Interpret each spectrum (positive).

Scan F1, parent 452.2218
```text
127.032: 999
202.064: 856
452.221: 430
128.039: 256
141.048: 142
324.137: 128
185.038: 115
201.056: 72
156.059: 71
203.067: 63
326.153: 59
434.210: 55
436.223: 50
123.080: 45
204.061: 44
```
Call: Formula candidates: C22H34N3O5S+ 0.11. Elutes at 5.0 min.

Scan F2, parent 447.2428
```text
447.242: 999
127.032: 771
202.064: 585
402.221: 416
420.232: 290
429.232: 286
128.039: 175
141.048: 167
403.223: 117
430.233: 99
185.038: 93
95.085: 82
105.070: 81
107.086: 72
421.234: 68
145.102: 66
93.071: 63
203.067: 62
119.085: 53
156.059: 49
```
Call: Mass differences fit H2O to 429.232, HCN to 420.232, CH3NO to 402.221. Low-mass fragments fit 145.102 C11H13+, 119.085 C9H11+, 107.086 C8H11+, 105.070 C8H9+, 95.085 C7H11+, 93.071 C7H9+. Elutes at 5.3 min.

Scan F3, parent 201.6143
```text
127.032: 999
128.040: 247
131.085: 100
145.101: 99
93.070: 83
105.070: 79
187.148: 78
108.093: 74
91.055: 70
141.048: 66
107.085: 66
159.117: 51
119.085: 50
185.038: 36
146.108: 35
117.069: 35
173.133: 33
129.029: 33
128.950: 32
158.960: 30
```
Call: No confident match or formula. Elutes at 5.3 min.

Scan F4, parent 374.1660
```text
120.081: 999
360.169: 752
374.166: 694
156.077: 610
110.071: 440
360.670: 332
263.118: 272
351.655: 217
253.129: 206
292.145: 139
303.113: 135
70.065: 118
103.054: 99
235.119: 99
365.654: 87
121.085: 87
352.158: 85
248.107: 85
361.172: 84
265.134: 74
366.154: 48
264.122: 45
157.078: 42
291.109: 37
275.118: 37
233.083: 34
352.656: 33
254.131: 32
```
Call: Low-mass fragments fit 120.081 C8H10N+, 103.054 C8H7+, 70.065 C4H8N+. Commonly read as 120.081 (phenylalanine immonium), though other structures fit. Elutes at 5.3 min.

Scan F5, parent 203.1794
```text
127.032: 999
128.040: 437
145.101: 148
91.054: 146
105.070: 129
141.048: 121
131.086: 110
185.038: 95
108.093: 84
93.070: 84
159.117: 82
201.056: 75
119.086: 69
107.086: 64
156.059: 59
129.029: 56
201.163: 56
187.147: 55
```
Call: Ion formula probably C15H23+. Much of the strong signal is not assigned to this ion. Elutes at 5.5 min.

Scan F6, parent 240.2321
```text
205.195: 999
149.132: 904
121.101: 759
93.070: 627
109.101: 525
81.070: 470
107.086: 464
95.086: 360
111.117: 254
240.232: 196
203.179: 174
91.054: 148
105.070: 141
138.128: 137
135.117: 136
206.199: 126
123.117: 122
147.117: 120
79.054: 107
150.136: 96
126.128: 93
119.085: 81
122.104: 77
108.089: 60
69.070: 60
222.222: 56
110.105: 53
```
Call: Mass differences fit H2O + NH3 to 205.195. Ion C15H30NO+, likely [M+NH4]+ of C15H26O; structure open. Confidence 0.76. Elutes at 5.8 min.
Possible structures for C15H26O [M+NH4]+ (probability): 27% Bisabolol, CC(C)=CCCC(C)(O)C1CC=C(C)CC1 | 73% not listed

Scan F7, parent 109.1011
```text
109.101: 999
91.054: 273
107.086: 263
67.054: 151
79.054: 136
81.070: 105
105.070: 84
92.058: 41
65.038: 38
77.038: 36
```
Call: Mass differences fit C2H4 to 81.070, C3H6 to 67.054. Ion formula C8H13+; adduct and structure open. Elutes at 6.5 min.

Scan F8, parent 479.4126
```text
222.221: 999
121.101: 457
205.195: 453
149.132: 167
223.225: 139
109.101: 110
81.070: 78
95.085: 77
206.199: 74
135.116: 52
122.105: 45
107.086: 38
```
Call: Low-mass fragments fit 149.132 C11H17+, 135.116 C10H15+, 109.101 C8H13+, 95.085 C7H11+, 81.070 C6H9+. Elutes at 6.5 min.

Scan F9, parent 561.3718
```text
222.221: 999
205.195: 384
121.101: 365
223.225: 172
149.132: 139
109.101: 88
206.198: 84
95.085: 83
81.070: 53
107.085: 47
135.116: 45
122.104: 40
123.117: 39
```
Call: Low-mass fragments fit 149.132 C11H17+, 109.101 C8H13+, 95.085 C7H11+, 81.070 C6H9+. Elutes at 6.6 min.

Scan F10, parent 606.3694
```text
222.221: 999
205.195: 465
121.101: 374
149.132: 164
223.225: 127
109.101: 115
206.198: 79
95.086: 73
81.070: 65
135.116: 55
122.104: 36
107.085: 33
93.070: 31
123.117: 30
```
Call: Low-mass fragments fit 149.132 C11H17+, 135.116 C10H15+, 109.101 C8H13+, 95.086 C7H11+, 81.070 C6H9+. Elutes at 6.6 min.

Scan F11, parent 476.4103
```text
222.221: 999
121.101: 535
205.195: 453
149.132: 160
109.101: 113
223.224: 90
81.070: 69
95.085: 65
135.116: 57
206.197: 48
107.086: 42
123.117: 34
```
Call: Low-mass fragments fit 149.132 C11H17+, 135.116 C10H15+, 109.101 C8H13+, 95.085 C7H11+, 81.070 C6H9+. Formula candidates: C30H54NO3+ 0.50. The first would be C30H53NO3 as [M+H]+. Elutes at 6.7 min.

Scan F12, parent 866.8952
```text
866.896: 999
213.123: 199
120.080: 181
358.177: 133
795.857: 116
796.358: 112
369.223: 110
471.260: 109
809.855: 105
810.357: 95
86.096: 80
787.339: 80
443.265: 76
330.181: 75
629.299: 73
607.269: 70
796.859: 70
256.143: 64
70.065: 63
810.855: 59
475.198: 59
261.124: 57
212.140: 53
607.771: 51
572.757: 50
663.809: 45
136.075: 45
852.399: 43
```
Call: Low-mass fragments fit 120.080 C8H10N+, 86.096 C5H12N+, 70.065 C4H8N+. Commonly read as 120.080 (phenylalanine immonium), 86.096 (leucine or isoleucine immonium), 70.065 (proline immonium), though other structures fit. Elutes at 7.4 min.

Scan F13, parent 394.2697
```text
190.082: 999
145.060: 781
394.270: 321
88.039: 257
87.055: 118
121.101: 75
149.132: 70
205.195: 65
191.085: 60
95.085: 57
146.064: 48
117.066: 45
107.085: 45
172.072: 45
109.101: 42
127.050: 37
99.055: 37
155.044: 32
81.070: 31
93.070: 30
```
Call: Low-mass fragments fit 149.132 C11H17+, 95.085 C7H11+, 88.039 C3H6NO2+, 87.055 C3H7N2O+. Formula candidates: C21H36N3O4+ 0.41. Elutes at 7.6 min.

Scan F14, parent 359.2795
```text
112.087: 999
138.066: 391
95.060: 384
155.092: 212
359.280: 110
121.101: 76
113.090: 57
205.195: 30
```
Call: Low-mass fragments fit 95.060 C5H7N2+. Formula candidates: C21H35N4O+ 0.54. The first would be C21H34N4O as [M+H]+. Elutes at 7.7 min.

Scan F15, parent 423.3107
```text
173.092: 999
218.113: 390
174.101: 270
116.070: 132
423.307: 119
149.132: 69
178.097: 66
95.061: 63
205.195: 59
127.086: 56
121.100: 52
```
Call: Low-mass fragments fit 149.132 C11H17+, 116.070 C5H10NO2+, 95.061 C5H7N2+. Elutes at 7.8 min.

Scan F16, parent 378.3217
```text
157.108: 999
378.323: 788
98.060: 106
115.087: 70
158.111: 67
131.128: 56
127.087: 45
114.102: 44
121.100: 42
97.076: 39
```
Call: Low-mass fragments fit 131.128 C5H15N4+, 115.087 C5H11N2O+. Formula candidates: C21H40N5O+ 0.08. Elutes at 7.9 min.

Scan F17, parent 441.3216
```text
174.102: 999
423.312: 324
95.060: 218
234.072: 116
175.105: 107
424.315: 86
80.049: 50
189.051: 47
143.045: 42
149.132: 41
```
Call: Mass differences fit H2O to 423.312. Low-mass fragments fit 95.060 C5H7N2+, 80.049 C5H6N+. Elutes at 7.9 min.

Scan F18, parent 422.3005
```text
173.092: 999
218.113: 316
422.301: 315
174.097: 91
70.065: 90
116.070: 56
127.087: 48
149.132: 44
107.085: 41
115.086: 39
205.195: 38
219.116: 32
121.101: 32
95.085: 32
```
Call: Low-mass fragments fit 116.070 C5H10NO2+, 70.065 C4H8N+. Formula candidates: C23H40N3O4+ 0.40. Elutes at 7.9 min.

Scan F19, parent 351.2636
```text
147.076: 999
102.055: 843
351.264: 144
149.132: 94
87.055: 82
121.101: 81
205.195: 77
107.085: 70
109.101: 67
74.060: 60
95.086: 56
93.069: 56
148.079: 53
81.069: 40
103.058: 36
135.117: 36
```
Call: Ion C20H35N2O3+, likely [M+H]+ of C20H34N2O3; structure open. Confidence 0.88. Elutes at 7.9 min.

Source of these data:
Organism: Dictyonella (sponge)
Run details: setting: Solomon Islands; material: frozen sponge tissue; extract: dichloromethane-methanol (1:1); method: C18 reversed phase, positive ESI, Bruker ImpactII Qq-TOF
Project: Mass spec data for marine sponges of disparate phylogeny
Keywords: Marine sponge, Natural products
Accession: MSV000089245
